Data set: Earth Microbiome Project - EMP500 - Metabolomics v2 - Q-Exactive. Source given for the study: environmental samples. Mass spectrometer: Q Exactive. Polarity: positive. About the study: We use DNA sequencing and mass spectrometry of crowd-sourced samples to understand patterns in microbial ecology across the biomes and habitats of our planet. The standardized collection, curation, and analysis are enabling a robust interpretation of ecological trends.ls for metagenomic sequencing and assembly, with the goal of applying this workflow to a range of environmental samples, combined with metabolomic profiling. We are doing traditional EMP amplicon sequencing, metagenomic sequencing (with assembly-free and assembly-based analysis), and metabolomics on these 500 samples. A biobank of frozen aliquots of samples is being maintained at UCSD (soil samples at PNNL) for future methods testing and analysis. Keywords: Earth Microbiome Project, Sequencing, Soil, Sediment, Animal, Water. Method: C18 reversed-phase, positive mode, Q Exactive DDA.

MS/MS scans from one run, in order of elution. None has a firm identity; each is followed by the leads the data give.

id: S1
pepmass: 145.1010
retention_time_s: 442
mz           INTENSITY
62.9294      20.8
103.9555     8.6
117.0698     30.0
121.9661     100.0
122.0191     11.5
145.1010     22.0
Ion formula C11H13+; adduct and structure open. A better scan would help confirm this. Some main peaks are unassigned, so the spectrum may be mixed.

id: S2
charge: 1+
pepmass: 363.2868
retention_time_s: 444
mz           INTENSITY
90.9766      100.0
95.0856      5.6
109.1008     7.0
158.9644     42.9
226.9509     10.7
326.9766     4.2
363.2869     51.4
Ion formula C21H40NaO3+; adduct and structure open. This ion alone may not settle the call. Some main peaks are unassigned, so the spectrum may be mixed.

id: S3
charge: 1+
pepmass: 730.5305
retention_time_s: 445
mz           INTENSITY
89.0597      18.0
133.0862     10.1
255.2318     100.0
Likely CCCCCCCCCCCCCC(=O)OCCOCCOCCOCCOCCOCCOCCOCCOCCOCCOCCO or a close isomer (C36H72O13, [M+NH4]+). Likely class: Fatty Acyls. (p = 0.73).
Peak formulas, by exact mass: 255.2318 = C16H31O2+ | 133.0862 = C6H13O3+ | 89.0597 = C4H9O2+
Ranked candidates for C36H72O13 [M+NH4]+: CCCCCCCCCCCCCC(=O)OCCOCCOCCOCCOCCOCCOCCOCCOCCOCCOCCO (0.73) | not listed (0.27)

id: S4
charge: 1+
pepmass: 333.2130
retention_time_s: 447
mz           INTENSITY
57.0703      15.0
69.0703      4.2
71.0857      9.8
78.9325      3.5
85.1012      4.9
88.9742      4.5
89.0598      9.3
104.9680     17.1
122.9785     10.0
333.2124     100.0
Low-mass fragments fit 89.0598 C4H9O2+, 85.1012 C6H13+, 71.0857 C5H11+, 69.0703 C5H9+, 57.0703 C4H9+. No formula scored well. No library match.

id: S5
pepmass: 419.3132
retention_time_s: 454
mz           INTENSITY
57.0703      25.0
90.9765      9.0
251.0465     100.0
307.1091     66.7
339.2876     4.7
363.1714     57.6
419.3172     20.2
Best ion formula, uncertain: C24H44NaO4+. This ion alone may not settle the call. Some main peaks are unassigned, so the spectrum may be mixed.

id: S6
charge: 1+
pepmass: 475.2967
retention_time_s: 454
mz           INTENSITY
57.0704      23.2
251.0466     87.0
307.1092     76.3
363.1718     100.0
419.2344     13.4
Tentatively bis(2,4-ditert-butylphenyl) hydrogen phosphate, CC(C)(C)c1ccc(OP(=O)(O)Oc2ccc(C(C)(C)C)cc2C(C)(C)C)c(C(C)(C)C)c1 (C28H43O4P, [M+H]+). Likely class: Organic phosphoric acids and derivatives. (p = 0.59).
Peak formulas, by exact mass: 419.2344 = C24H36O4P+ (loss of C4H8) | 363.1718 = C20H28O4P+ | 307.1092 = C16H20O4P+ | 251.0466 = C12H12O4P+ | 57.0704 = C4H9+
Ranked candidates for C28H43O4P [M+H]+: bis(2,4-ditert-butylphenyl) hydrogen phosphate, CC(C)(C)c1ccc(OP(=O)(O)Oc2ccc(C(C)(C)C)cc2C(C)(C)C)c(C(C)(C)C)c1 (0.59) | not listed (0.41)

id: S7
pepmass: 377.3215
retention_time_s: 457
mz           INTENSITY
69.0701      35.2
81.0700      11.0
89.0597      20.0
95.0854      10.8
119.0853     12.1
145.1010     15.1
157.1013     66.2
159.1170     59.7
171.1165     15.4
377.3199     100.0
Best ion formula, uncertain: C28H41+. A better scan would help confirm this. (p = 0.66).
Peak formulas, by exact mass: 377.3199 = C28H41+ precursor | 171.1165 = C13H15+ | 159.1170 = C12H15+ | 157.1013 = C12H13+ | 145.1010 = C11H13+ | 119.0853 = C9H11+ | 95.0854 = C7H11+ | 81.0700 = C6H9+ | 69.0701 = C5H9+
Ranked candidates for C28H44O2 [M+H-2H2O]+: 5,6-Epoxyergosterol, CC(C)C(C)C=CC(C)C1CCC2C3=CC4OC45CC(O)CCC5(C)C3CCC21C (0.13) | CC(C)C(C)C=CC(C)C1CCC2C3=CCC4(O)CC(O)CCC4(C)C3=CCC21C (in silico) (0.03) | CC(C)C(C)C=CC(C)C1CCC2C3=CC(O)C4=CC(O)CCC4(C)C3CCC21C (in silico) (0.03) | not listed (0.81)

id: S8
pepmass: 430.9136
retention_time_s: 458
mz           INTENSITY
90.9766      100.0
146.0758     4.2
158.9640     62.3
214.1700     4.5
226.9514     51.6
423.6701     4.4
Reads as salt cluster ion (C6H6O12Na7+). (p = 0.84)

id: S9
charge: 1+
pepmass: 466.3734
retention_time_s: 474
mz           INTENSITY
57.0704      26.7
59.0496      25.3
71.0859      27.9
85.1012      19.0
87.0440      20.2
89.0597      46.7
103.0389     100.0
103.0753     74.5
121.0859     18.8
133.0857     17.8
Best ion formula, uncertain: C24H52NO7+. (p = 0.64).
Peak formulas, by exact mass: 121.0859 = C5H13O3+ | 103.0753 = C5H11O2+ | 103.0389 = C4H7O3+ | 87.0440 = C4H7O2+ | 85.1012 = C6H13+ | 71.0859 = C5H11+ | 59.0496 = C3H7O+ | 57.0704 = C4H9+
Ranked candidates for C24H48O7 [M+NH4]+: CCCCCCCCCCCCCCOCCOCCOCCOCCOCC(=O)O (0.26) | CCCCCCCCCCCCOCCOCCOCCOCCOCCOC(C)=O (0.05) | not listed (0.69)

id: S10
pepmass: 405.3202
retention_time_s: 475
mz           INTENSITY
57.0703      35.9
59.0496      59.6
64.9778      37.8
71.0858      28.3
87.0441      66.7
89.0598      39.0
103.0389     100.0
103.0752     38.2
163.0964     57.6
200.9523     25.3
Best ion formula, uncertain: C22H45O6+. This ion alone may not settle the call. (p = 0.78).
Peak formulas, by exact mass: 163.0964 = C7H15O4+ | 103.0752 = C5H11O2+ | 103.0389 = C4H7O3+ | 87.0441 = C4H7O2+ | 71.0858 = C5H11+ | 59.0496 = C3H7O+ | 57.0703 = C4H9+

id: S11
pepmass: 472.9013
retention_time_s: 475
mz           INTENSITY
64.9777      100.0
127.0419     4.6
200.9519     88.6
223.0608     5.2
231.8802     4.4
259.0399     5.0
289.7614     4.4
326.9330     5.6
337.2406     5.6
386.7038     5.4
Likely inorganic or metal-containing ion. (p = 0.65)

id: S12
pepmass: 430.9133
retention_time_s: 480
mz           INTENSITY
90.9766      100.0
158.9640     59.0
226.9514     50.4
Reads as salt cluster ion (C6H6O12Na7+). (p = 0.84)

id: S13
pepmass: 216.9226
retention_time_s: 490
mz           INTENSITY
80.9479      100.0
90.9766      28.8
Likely inorganic or metal-containing ion. (p = 0.65)

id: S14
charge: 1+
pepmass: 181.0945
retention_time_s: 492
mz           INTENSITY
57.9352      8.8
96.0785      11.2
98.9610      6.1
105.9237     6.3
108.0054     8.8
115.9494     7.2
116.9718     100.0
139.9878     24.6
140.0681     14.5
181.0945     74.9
Best ion formula, uncertain: C7H14N2NaO2+. Some main peaks are unassigned, so the spectrum may be mixed.

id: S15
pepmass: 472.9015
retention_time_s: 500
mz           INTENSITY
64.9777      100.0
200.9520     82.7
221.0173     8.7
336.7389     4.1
Likely inorganic or metal-containing ion. (p = 0.65)

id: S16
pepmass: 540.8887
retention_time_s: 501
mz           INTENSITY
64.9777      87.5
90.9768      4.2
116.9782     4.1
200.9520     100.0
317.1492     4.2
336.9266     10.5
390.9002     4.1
Likely inorganic or metal-containing ion. (p = 0.80)

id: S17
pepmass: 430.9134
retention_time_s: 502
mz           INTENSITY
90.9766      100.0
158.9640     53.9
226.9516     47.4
Reads as salt cluster ion (C6H6O12Na7+). (p = 0.84)

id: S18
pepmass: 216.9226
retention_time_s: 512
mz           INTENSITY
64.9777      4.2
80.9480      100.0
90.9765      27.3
Reads as salt cluster ion (C2H2O4ClNa4+). A better scan would help confirm this. (p = 0.95)

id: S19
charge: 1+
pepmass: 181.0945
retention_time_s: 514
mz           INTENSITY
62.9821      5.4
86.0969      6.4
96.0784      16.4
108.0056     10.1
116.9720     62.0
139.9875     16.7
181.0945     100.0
Best ion formula, uncertain: C7H14N2NaO2+.

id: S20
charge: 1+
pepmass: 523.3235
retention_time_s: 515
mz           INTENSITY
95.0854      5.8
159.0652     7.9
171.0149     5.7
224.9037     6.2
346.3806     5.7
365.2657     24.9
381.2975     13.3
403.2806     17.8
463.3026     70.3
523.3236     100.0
Tentatively 2,3-diacetyloxypropyl 12-acetyloxyoctadecanoate, CCCCCCC(CCCCCCCCCCC(=O)OCC(COC(C)=O)OC(C)=O)OC(C)=O or a related isomer (C27H48O8, [M+Na]+). (p = 0.51).
Peak formulas, by exact mass: 523.3236 = C27H48NaO8+ precursor | 463.3026 = C25H44NaO6+ (loss of C2H4O2) | 403.2806 = C23H40NaO4+ | 381.2975 = C21H42NaO4+ | 365.2657 = C20H38NaO4+ | 159.0652 = C7H11O4+ | 95.0854 = C7H11+
Ranked candidates for C27H48O8 [M+Na]+: 2,3-diacetyloxypropyl 12-acetyloxyoctadecanoate, CCCCCCC(CCCCCCCCCCC(=O)OCC(COC(C)=O)OC(C)=O)OC(C)=O (0.37) | 1,3-diacetyloxypropan-2-yl 12-acetyloxyoctadecanoate, CCCCCCC(CCCCCCCCCCC(=O)OC(COC(C)=O)COC(C)=O)OC(C)=O (0.07) | CCCCCCCC(CCCCCCCCCC(=O)OCC(COC(C)=O)OC(C)=O)OC(C)=O (0.06) | 2,3-diacetyloxypropyl 3-acetyloxyoctadecanoate, CCCCCCCCCCCCCCCC(CC(=O)OCC(COC(C)=O)OC(C)=O)OC(C)=O (0.03) | not listed (0.47)

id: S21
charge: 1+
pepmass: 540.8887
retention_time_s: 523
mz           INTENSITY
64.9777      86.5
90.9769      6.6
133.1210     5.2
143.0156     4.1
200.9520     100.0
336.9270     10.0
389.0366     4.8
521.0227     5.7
Likely inorganic or metal-containing ion. (p = 0.80)

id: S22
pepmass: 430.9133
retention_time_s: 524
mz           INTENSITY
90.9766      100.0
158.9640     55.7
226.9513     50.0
Reads as salt cluster ion (C6H6O12Na7+). (p = 0.84)

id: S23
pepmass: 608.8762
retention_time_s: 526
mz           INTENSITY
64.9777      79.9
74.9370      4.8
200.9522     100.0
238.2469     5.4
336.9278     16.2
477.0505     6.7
Likely inorganic or metal-containing ion. (p = 0.80)

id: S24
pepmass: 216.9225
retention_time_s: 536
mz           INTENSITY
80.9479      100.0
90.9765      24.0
Likely inorganic or metal-containing ion. (p = 0.65)

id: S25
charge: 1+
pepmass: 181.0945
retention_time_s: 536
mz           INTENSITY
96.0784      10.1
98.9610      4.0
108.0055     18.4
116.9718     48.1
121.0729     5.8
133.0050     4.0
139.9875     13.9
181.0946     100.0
Best ion formula, uncertain: C7H14N2NaO2+.

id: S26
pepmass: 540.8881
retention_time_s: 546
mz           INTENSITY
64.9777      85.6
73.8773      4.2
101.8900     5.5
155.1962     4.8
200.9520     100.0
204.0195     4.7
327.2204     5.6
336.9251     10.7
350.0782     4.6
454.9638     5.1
Likely inorganic or metal-containing ion. (p = 0.80)

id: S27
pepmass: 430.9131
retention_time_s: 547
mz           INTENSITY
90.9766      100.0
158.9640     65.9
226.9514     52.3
Reads as salt cluster ion (C6H6O12Na7+). (p = 0.84)

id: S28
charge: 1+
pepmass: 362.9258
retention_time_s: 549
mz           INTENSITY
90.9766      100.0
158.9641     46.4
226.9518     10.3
Reads as salt cluster ion (C5H5O10Na6+). (p = 0.94)

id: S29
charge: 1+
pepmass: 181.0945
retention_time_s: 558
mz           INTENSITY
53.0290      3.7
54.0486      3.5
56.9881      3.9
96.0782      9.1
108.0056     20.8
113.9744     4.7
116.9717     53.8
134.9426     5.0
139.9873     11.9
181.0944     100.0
Best ion formula, uncertain: C7H14N2NaO2+.

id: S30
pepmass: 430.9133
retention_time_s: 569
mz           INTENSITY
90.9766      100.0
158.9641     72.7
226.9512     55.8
Reads as salt cluster ion (C6H6O12Na7+). (p = 0.84)

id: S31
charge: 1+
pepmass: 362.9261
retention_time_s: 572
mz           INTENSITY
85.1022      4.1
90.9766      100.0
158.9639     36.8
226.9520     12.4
Reads as salt cluster ion (C5H5O10Na6+). (p = 0.94)

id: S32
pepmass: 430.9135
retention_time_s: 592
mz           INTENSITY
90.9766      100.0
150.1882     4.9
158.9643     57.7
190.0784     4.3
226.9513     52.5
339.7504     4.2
Reads as salt cluster ion (C6H6O12Na7+). (p = 0.84)

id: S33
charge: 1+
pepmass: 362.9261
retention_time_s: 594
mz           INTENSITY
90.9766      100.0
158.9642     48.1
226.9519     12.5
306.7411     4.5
Reads as salt cluster ion (C5H5O10Na6+). (p = 0.94)

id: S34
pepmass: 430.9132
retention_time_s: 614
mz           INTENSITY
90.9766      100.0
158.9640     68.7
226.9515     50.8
Reads as salt cluster ion (C6H6O12Na7+). (p = 0.84)
